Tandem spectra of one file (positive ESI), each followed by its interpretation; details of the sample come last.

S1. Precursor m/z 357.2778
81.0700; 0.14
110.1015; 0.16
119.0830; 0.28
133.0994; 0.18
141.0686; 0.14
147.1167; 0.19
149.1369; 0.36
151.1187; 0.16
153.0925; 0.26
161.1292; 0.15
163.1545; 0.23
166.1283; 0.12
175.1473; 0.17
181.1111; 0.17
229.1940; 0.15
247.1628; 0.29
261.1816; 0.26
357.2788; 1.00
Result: Tentative composition C24H37O2+. RT = 528 s

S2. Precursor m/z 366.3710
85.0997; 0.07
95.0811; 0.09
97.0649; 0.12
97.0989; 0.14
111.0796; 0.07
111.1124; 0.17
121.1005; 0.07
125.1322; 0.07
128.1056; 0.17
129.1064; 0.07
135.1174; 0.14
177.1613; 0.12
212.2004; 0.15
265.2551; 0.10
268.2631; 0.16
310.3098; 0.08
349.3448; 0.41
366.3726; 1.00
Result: Probably FA 24:1 amide, C24H47NO, as [M+H]+. RT = 490 s

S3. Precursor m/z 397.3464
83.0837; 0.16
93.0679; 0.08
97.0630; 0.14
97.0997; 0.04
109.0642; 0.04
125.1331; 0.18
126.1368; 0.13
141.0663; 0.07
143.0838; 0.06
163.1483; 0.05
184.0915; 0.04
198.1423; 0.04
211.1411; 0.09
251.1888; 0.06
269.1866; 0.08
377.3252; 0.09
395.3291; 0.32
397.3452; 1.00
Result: Tentative composition C28H45O+. RT = 523 s

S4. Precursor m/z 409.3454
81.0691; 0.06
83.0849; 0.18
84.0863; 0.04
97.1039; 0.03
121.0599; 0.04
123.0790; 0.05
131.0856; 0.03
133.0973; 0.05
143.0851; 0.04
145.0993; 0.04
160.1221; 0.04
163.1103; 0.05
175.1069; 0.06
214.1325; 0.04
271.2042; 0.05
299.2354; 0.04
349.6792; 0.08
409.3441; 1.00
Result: Tentative composition C29H45O+. RT = 529 s

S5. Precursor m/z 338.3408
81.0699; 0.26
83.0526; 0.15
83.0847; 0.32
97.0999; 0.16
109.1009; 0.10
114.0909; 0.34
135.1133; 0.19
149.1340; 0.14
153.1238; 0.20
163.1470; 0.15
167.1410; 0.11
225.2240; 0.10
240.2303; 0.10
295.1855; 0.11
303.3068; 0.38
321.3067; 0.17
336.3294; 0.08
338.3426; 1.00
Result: By mass alone: 109.1009 C8H13+, 97.0999 C7H13+, 83.0847 C6H11+, 81.0699 C6H9+. No confident formula. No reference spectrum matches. RT = 509 s

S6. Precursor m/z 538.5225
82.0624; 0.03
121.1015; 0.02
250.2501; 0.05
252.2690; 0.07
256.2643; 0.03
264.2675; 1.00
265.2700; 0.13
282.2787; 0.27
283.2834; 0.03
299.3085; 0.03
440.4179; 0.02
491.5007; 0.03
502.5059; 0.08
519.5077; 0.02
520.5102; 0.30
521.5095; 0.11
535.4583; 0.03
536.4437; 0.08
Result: Tentatively the lipid Cer 34:1;O2 (C34H67NO3, [M+H]+). A better scan would help confirm this. Confidence 0.56. RT = 527 s.
Assigned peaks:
  250.2501 C17H32N+
  264.2675 C18H34N+
  282.2787 C18H36NO+

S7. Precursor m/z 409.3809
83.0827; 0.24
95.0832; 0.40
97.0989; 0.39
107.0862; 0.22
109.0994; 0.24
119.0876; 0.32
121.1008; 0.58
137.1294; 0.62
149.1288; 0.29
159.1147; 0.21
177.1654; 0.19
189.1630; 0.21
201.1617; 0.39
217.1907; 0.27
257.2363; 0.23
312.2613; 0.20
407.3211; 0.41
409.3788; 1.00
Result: Tentative composition C30H49+. Some main peaks are unassigned, so the spectrum may be mixed. RT = 504 s

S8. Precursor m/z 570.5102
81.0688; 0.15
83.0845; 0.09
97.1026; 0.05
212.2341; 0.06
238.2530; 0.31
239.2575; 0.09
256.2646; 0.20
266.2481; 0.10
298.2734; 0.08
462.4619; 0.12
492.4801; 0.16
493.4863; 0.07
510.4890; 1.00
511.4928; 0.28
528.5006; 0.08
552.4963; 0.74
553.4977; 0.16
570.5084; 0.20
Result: Likely formula C34H67NO5 ([M+H]+, ion C34H68NO5+). RT = 501 s

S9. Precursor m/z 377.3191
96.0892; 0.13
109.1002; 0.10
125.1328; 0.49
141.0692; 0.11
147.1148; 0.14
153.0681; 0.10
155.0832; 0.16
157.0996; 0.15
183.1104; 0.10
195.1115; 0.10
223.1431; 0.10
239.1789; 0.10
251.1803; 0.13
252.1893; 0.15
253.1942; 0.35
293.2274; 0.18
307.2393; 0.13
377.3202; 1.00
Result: Tentative composition C28H41+. Confidence 0.66. RT = 501 s.
Assigned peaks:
  109.1002 C8H13+
  125.1328 C9H17+
  141.0692 C11H9+
  147.1148 C11H15+
  153.0681 C12H9+
  155.0832 C12H11+
  157.0996 C12H13+
  239.1789 C18H23+
  253.1942 C19H25+
  307.2393 C23H31+ (C5H10 lost)
  377.3202 C28H41+ (precursor)

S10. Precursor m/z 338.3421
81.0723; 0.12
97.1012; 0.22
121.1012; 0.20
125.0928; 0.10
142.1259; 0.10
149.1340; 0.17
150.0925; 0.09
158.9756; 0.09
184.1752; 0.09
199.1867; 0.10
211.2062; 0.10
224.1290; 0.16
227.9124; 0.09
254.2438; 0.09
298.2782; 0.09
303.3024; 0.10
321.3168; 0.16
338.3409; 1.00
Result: Tentative composition C22H44NO+. RT = 510 s

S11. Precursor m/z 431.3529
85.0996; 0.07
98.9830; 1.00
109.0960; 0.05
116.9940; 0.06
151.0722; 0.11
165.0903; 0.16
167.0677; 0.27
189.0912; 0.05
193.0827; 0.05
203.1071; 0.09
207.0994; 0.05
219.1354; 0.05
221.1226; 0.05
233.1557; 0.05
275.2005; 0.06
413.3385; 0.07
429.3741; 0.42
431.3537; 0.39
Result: Tentative composition C28H47O3+. A better scan would help confirm this. Some main peaks are unassigned, so the spectrum may be mixed. RT = 502 s

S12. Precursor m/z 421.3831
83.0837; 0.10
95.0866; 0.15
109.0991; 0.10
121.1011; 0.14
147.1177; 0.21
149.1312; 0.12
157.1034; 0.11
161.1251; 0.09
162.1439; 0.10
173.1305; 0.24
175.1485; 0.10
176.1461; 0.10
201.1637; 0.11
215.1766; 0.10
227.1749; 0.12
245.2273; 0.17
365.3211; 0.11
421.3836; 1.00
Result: Precursor loses C4H8 to 365.3211. By mass alone: 149.1312 C11H17+, 121.1011 C9H13+, 83.0837 C6H11+. No confident formula. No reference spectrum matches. RT = 491 s

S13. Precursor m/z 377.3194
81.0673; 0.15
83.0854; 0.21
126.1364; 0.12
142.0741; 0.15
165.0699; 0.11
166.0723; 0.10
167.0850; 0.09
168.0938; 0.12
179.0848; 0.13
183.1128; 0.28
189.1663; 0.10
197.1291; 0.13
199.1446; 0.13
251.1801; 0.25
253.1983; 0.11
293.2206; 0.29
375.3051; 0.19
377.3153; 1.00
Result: Composition C28H41+; not identified further. A better scan would help confirm this. RT = 499 s

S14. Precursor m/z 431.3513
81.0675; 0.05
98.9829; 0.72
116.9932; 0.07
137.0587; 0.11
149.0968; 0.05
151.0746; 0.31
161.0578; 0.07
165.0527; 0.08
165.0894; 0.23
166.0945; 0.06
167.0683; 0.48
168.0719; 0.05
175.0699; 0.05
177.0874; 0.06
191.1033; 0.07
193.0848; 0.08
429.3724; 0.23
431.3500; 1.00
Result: No confident formula. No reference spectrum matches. RT = 498 s

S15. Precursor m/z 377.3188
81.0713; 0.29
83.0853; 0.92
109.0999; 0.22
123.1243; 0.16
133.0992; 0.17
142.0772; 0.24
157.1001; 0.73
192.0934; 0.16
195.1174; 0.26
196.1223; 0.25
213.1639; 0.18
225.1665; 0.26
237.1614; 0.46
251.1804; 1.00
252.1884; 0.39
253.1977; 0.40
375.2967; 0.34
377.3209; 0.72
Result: Composition C28H41+; not identified further. A better scan would help confirm this. RT = 497 s

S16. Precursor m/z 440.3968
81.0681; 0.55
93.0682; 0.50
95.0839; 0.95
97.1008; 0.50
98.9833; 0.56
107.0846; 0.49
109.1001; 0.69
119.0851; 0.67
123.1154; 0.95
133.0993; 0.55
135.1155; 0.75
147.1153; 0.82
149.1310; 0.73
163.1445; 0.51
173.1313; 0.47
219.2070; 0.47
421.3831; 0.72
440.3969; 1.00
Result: By mass alone: 173.1313 C13H17+, 119.0851 C9H11+, 109.1001 C8H13+, 107.0846 C8H11+, 97.1008 C7H13+. Formula candidates: C29H50N3+, score 0.16. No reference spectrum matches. RT = 493 s

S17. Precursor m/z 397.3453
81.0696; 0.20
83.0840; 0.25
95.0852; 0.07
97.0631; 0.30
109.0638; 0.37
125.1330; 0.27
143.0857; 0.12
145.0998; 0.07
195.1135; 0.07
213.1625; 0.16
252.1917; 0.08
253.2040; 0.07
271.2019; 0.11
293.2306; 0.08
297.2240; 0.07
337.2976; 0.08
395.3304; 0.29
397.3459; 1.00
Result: Tentative composition C28H45O+. Likely class: Steroids and steroid derivatives. Confidence 0.79. RT = 522 s.
Assigned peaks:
  81.0696 C6H9+
  83.0840 C6H11+
  95.0852 C7H11+
  97.0631 C6H9O+
  109.0638 C7H9O+
  143.0857 C11H11+
  145.0998 C11H13+
  213.1625 C16H21+
  271.2019 C19H27O+
  397.3459 C28H45O+ (precursor)
Chance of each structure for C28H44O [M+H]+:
  C=CC(C)CCCC(C)C1CCC2C3CCC4=CC(=O)CCC4(C)C3CCC12C 0.05
  CCC(C)CCCC(C)C1CCC2C3C=CC4=CC(=O)CCC4(C)C3CCC12C 0.05
  C=C(C)C(C)CCC(C)C1CCC2C3CCC4=CC(=O)CCC4(C)C3CCC12C 0.05
  CC(C)C(C)C=CC(C)C1CCC2C3CCC4=CC(=O)CCC4(C)C3CCC12C 0.04
  CC(C)=C(C)CCC(C)C1CCC2C3CCC4=CC(=O)CCC4(C)C3CCC12C 0.03
  other 0.78

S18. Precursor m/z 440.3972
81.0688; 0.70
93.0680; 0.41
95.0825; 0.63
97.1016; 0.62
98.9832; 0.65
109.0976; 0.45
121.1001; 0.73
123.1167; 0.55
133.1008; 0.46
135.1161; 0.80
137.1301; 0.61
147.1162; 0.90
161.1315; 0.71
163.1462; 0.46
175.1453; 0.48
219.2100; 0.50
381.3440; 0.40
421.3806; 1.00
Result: By mass alone: 161.1315 C12H17+, 147.1162 C11H15+, 135.1161 C10H15+, 133.1008 C10H13+, 123.1167 C9H15+, 121.1001 C9H13+, 97.1016 C7H13+. No confident formula. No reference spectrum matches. RT = 494 s

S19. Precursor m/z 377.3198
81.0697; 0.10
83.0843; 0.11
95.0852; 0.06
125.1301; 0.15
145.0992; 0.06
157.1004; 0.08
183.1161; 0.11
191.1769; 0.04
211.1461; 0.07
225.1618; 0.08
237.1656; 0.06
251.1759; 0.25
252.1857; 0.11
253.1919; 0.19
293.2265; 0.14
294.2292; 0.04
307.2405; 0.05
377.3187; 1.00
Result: Tentative composition C28H41+. Confidence 0.86. RT = 502 s.
Assigned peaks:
  81.0697 C6H9+
  83.0843 C6H11+
  95.0852 C7H11+
  125.1301 C9H17+
  145.0992 C11H13+
  157.1004 C12H13+
  183.1161 C14H15+
  191.1769 C14H23+
  211.1461 C16H19+
  225.1618 C17H21+
  251.1759 C19H23+
  253.1919 C19H25+
  293.2265 C22H29+ (C6H12 lost)
  307.2405 C23H31+ (C5H10 lost)
  377.3187 C28H41+ (precursor)
Chance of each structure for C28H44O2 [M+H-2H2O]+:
  1alpha-hydroxyvitamin D2, C=C1C(=CC=C2CCCC3(C)C2CCC3C(C)C=CC(C)C(C)C)CC(O)CC1O 0.30
  5,6-Epoxyergosterol, CC(C)C(C)C=CC(C)C1CCC2C3=CC4OC45CC(O)CCC5(C)C3CCC21C 0.05
  other 0.65

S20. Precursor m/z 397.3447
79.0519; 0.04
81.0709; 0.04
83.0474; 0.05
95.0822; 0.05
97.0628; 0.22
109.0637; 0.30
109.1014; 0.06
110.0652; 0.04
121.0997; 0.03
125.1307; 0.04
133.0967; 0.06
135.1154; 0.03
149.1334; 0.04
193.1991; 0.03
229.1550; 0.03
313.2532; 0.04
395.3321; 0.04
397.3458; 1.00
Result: Tentative composition C28H45O+. Likely class: Steroids and steroid derivatives. Confidence 0.68. RT = 503 s.
Assigned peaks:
  83.0474 C5H7O+
  97.0628 C6H9O+
  109.0637 C7H9O+
  109.1014 C8H13+
  121.0997 C9H13+
  125.1307 C9H17+
  135.1154 C10H15+
  229.1550 C16H21O+
  397.3458 C28H45O+ (precursor)
Chance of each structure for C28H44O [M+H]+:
  C=CC(C)CCCC(C)C1CCC2C3CCC4=CC(=O)CCC4(C)C3CCC12C 0.14
  CC(C)C(C)C=CC(C)C1CCC2C3CCC4=CC(=O)CCC4(C)C3CCC12C 0.14
  CC(C)=C(C)CCC(C)C1CCC2C3CCC4=CC(=O)CCC4(C)C3CCC12C 0.09
  C=C(C)C(C)CCC(C)C1CCC2C3CCC4=CC(=O)CCC4(C)C3CCC12C 0.07
  CCC(C=CCC1CCC2C3CCC4=CC(=O)CCC4(C)C3CCC12C)C(C)C 0.05
  other 0.51

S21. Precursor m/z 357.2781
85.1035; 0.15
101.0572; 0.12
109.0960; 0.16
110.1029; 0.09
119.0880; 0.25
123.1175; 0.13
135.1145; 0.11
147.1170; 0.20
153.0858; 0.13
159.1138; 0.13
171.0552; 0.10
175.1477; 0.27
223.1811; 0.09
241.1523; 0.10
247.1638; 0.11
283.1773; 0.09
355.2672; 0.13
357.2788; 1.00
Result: Tentative composition C24H37O2+. RT = 527 s

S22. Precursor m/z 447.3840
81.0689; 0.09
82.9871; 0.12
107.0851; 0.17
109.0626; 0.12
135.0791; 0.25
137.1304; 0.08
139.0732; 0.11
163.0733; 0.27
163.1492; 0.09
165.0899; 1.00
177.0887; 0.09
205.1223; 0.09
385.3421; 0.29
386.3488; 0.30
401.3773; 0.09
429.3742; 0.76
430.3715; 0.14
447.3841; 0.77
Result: Tentative composition C29H51O3+. Confidence 0.66. RT = 523 s.
Assigned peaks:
  81.0689 C6H9+
  107.0851 C8H11+
  109.0626 C7H9O+
  135.0791 C9H11O+
  137.1304 C10H17+
  139.0732 C8H11O2+
  163.0733 C10H11O2+
  165.0899 C10H13O2+
  177.0887 C11H13O2+
  205.1223 C13H17O2+
  385.3421 C27H45O+ (C2H6O2 lost)
  401.3773 C28H49O+ (CH2O2 lost)
  447.3841 C29H51O3+ (precursor)
Chance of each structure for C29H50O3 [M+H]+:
  Tocopherylquinone, CC1=C(C)C(=O)C(CCC(C)(O)CCCC(C)CCCC(C)CCCC(C)C)=C(C)C1=O 0.30
  Cc1c(O)c(C)c2c(c1CO)OC(C)(CCCC(C)CCCC(C)CCCC(C)C)CC2 0.05
  13-hydroxy-alpha-tocopherol, Cc1c(C)c2c(c(C)c1O)CCC(C)(CCCC(C)CCCC(C)CCCC(C)CO)O2 0.05
  Cc1c(C)c2c(c(C)c1O)CCC(C)(CCCC(C)CCCC(C)CCC(O)C(C)C)O2 0.03
  Cc1c(C)c2c(c(C)c1O)CCC(C)(CCCC(C)CCCC(C)CCCC(C)(C)O)O2 0.03
  other 0.54

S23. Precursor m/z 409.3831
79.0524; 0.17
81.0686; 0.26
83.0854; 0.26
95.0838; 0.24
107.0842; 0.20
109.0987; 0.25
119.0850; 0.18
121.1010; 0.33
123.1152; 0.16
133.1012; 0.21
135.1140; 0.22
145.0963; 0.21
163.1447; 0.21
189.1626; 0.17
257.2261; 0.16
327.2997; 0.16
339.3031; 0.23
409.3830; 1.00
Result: Tentative composition C30H49+. Confidence 0.84. RT = 502 s.
Assigned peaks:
  79.0524 C6H7+
  81.0686 C6H9+
  83.0854 C6H11+
  95.0838 C7H11+
  107.0842 C8H11+
  119.0850 C9H11+
  121.1010 C9H13+
  123.1152 C9H15+
  133.1012 C10H13+
  189.1626 C14H21+
  257.2261 C19H29+
  327.2997 C24H39+ (C6H10 lost)
  339.3031 C25H39+ (C5H10 lost)
  409.3830 C30H49+ (precursor)

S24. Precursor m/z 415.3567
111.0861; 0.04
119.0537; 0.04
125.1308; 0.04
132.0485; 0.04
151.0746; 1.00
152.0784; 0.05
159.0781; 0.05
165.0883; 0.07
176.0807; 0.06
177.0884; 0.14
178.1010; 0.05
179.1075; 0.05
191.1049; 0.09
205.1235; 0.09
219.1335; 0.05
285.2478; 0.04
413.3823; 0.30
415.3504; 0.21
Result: Tentative composition C28H47O2+. Confidence 0.53. RT = 497 s.
Assigned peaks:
  151.0746 C9H11O2+
  159.0781 C11H11O+
  177.0884 C11H13O2+
  191.1049 C12H15O2+
  415.3504 C28H47O2+ (precursor)
Chance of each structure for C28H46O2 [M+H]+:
  CC(=CCCC1(C)CCc2cc(O)c(C)c(C)c2O1)CCCC(C)CCCC(C)C 0.13
  CC(C)=CCCC(C)CCCC(C)CCCC1(C)CCc2cc(O)c(C)c(C)c2O1 0.08
  CC(=CCCC(C)CCCC1(C)CCc2cc(O)c(C)c(C)c2O1)CCCC(C)C 0.08
  CC(=CCCC(C)CCCC1(C)CCc2c(C)c(O)cc(C)c2O1)CCCC(C)C 0.06
  CC(=CCCC1(C)CCc2c(C)c(O)cc(C)c2O1)CCCC(C)CCCC(C)C 0.06
  other 0.59

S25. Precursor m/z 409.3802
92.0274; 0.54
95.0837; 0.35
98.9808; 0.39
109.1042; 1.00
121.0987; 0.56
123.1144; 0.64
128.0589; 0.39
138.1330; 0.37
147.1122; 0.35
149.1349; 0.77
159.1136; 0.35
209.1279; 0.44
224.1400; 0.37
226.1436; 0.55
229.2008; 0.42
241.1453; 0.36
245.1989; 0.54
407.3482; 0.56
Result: Tentative composition C30H49+. A better scan would help confirm this. Some main peaks are unassigned, so the spectrum may be mixed. RT = 493 s

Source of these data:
Sample origin: Homo sapiens
MS platform: maXis
Method: maXis QTOF LC-MS
Study: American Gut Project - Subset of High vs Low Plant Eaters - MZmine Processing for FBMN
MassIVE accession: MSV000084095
